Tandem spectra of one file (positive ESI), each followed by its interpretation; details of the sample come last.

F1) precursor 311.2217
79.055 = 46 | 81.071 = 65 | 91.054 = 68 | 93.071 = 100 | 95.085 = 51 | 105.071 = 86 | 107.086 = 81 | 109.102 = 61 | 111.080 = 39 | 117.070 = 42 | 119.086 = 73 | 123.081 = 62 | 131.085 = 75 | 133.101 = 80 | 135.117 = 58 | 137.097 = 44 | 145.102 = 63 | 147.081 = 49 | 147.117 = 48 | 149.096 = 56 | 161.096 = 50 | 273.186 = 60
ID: C18H31O4+; most likely C18H30O4 as [M+H]+. No structure assigned. Confidence 0.71. tR 5.0 min.
Peak assignments: 79.055 C6H7+; 81.071 C6H9+; 91.054 C7H7+; 93.071 C7H9+; 95.085 C7H11+; 105.071 C8H9+; 107.086 C8H11+; 109.102 C8H13+; 117.070 C9H9+; 119.086 C9H11+; 123.081 C8H11O+; 131.085 C10H11+; 133.101 C10H13+; 135.117 C10H15+; 137.097 C9H13O+; 145.102 C11H13+; 147.081 C10H11O+; 147.117 C11H15+; 149.096 C10H13O+; 161.096 C11H13O+

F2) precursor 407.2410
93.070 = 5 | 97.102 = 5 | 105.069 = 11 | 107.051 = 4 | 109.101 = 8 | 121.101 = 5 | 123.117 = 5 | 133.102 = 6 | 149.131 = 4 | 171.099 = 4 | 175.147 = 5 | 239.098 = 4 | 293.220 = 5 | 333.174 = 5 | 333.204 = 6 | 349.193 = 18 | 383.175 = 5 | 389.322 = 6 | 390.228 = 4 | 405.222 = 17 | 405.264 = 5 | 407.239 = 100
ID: Tentative composition C21H36NaO6+. A better scan would help confirm this. tR 5.3 min.

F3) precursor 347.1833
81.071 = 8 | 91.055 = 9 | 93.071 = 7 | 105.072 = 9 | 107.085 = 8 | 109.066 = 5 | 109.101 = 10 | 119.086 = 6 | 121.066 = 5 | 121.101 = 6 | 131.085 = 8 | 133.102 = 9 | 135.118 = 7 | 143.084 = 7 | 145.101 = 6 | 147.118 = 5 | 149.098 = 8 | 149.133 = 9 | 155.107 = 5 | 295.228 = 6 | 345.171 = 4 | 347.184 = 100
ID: Tentative composition C18H28NaO5+. Confidence 0.56. tR 5.1 min.
Peak assignments: 91.055 C7H7+; 93.071 C7H9+; 107.085 C8H11+; 109.066 C7H9O+; 109.101 C8H13+; 119.086 C9H11+; 121.066 C8H9O+; 121.101 C9H13+; 131.085 C10H11+; 133.102 C10H13+; 135.118 C10H15+; 147.118 C11H15+; 149.133 C11H17+; 155.107 C9H15O2+; 347.184 precursor

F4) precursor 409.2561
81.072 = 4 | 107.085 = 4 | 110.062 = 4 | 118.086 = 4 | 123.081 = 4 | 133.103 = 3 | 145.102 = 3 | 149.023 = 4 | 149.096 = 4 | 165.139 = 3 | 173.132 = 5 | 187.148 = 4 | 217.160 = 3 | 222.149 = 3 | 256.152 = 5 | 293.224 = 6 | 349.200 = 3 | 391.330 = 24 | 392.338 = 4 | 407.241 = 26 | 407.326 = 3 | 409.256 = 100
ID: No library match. No formula scored well. By mass alone: 165.139 C10H17N2+, 149.096 C10H13O+, 145.102 C11H13+, 123.081 C8H11O+, 118.086 C5H12NO2+. tR 5.2 min.

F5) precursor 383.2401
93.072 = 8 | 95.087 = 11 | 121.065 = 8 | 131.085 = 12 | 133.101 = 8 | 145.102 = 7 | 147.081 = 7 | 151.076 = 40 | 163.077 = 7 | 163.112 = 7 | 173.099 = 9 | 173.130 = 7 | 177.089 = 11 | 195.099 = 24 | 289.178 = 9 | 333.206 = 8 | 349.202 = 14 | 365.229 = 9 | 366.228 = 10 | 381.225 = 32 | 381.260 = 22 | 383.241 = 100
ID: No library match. No formula scored well. By mass alone: 151.076 C9H11O2+, 133.101 C10H13+, 121.065 C8H9O+. tR 5.2 min.

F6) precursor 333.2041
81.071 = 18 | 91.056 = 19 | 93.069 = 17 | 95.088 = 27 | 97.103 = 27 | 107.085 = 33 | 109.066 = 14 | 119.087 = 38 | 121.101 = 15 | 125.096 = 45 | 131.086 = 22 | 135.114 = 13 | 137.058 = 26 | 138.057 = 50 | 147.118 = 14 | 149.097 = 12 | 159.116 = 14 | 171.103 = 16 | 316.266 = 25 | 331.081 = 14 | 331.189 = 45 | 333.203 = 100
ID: Tentative composition C18H30NaO4+. This spectrum alone may not be enough to confirm it. tR 5.3 min.

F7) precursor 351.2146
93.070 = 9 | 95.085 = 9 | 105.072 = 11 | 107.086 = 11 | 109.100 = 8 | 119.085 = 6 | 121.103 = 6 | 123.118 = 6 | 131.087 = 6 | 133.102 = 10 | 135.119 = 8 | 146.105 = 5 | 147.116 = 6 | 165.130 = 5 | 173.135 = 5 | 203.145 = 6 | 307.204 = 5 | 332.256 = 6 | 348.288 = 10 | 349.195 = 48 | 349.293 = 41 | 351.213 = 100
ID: Tentative composition C18H32NaO5+. Another ion of the same compound would help confirm this. tR 5.2 min.

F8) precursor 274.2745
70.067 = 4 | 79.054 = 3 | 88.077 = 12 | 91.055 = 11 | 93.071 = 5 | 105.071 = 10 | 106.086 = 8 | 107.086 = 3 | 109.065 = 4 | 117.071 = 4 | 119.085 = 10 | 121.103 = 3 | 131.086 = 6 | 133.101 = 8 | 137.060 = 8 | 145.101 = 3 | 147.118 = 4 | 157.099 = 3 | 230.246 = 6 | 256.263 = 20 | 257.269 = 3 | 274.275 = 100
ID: Tentative composition C16H36NO2+. tR 5.3 min.

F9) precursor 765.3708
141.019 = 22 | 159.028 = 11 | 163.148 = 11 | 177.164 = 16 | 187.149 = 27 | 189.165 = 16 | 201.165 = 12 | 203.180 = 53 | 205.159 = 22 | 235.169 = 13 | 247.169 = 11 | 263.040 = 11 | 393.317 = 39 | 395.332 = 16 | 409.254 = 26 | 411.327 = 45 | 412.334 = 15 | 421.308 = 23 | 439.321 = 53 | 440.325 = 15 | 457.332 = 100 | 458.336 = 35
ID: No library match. No formula scored well. By mass alone: 141.019 C6H5O4+. tR 5.2 min.

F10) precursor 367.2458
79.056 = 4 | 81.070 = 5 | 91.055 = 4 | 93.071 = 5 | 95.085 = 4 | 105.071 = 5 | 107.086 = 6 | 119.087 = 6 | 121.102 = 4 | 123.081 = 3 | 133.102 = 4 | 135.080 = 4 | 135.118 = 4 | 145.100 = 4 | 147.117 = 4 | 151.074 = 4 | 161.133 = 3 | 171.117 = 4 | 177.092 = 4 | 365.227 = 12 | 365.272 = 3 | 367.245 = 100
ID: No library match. No formula scored well. By mass alone: 171.117 C13H15+, 161.133 C12H17+, 135.118 C10H15+, 133.102 C10H13+, 123.081 C8H11O+, 121.102 C9H13+, 107.086 C8H11+, 105.071 C8H9+, 91.055 C7H7+, 81.070 C6H9+. tR 5.2 min.

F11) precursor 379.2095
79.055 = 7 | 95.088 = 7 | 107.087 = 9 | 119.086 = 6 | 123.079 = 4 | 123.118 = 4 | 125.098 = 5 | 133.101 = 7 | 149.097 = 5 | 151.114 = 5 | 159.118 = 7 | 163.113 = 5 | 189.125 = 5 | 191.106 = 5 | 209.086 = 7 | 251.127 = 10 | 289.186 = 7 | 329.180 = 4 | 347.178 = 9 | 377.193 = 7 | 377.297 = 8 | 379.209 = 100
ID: Tentative composition C19H32NaO6+. tR 5.0 min.

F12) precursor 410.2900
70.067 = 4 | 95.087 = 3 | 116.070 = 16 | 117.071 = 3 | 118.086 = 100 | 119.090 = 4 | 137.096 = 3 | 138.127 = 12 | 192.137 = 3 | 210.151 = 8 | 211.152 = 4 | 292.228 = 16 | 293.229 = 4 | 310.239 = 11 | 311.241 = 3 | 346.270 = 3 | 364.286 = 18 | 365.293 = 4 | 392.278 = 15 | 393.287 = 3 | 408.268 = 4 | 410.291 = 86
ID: C23H40NO5+; most likely C23H39NO5 as [M+H]+. No structure assigned. Confidence 0.78. tR 4.9 min.
Peak assignments: 116.070 C5H10NO2+; 118.086 C5H12NO2+; 138.127 C9H16N+; 292.228 C18H30NO2+; 310.239 C18H32NO3+; 364.286 C22H38NO3+ loss of CH2O2; 410.291 precursor

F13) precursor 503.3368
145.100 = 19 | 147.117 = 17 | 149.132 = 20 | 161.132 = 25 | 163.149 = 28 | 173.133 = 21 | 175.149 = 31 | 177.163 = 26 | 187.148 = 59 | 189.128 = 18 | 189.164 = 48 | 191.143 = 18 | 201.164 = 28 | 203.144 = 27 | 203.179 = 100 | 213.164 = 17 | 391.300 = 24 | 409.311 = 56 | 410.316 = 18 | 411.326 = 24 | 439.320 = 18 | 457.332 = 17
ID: [M+H]+ of C30H46O6; probably Medicagenic acid, CC1(C)CCC2(C(=O)O)CCC3(C)C(=CCC4C5(C)CC(O)C(O)C(C)(C(=O)O)C5CCC43C)C2C1 or a near isomer. Confidence 0.79. tR 5.2 min.
Chance of each structure for C30H46O6 [M+H]+: Medicagenic acid, CC1(C)CCC2(C(=O)O)CCC3(C)C(=CCC4C5(C)CC(O)C(O)C(C)(C(=O)O)C5CCC43C)C2C1: 0.34; something else: 0.66
Peak assignments: 147.117 C11H15+; 149.132 C11H17+; 163.149 C12H19+; 173.133 C13H17+; 175.149 C13H19+; 177.163 C13H21+; 187.148 C14H19+; 189.128 C13H17O+; 189.164 C14H21+; 191.143 C13H19O+; 201.164 C15H21+; 203.144 C14H19O+; 203.179 C15H23+; 213.164 C16H21+; 391.300 C28H39O+; 409.311 C28H41O2+ loss of C2H6O4; 457.332 C29H45O4+ loss of CH2O2

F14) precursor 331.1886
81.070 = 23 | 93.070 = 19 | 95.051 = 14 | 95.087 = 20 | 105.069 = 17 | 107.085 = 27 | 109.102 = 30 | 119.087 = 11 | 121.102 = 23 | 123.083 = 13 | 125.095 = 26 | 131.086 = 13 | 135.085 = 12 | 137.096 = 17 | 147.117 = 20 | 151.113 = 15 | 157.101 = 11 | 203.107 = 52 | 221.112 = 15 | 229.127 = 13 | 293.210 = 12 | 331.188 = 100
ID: Tentative composition C18H28NaO4+. Confidence 0.52. tR 5.1 min.
Peak assignments: 81.070 C6H9+; 93.070 C7H9+; 95.087 C7H11+; 107.085 C8H11+; 109.102 C8H13+; 121.102 C9H13+; 125.095 C6H14NaO+; 131.086 C10H11+; 137.096 C9H13O+; 147.117 C11H15+; 157.101 C12H13+; 203.107 C13H15O2+; 331.188 precursor

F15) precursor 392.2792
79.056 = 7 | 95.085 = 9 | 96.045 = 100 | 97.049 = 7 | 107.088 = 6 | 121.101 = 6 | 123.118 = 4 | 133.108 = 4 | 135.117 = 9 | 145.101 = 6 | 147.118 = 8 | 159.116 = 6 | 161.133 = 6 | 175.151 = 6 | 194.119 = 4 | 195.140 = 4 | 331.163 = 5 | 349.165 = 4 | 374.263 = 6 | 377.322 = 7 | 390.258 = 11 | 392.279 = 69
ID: Tentative composition C23H38NO4+. Confidence 0.84. tR 4.9 min.
Peak assignments: 95.085 C7H11+; 96.045 C5H6NO+; 121.101 C9H13+; 123.118 C9H15+; 135.117 C10H15+; 145.101 C11H13+; 147.118 C11H15+; 161.133 C12H17+; 194.119 C11H16NO2+; 392.279 precursor

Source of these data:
Species named by the depositors: Rhinoceros
Mass spectrometer: maXis
Preparation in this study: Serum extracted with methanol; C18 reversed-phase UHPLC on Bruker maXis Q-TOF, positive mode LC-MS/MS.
Data set: SD Zoo - Rhino serum - 2020
MassIVE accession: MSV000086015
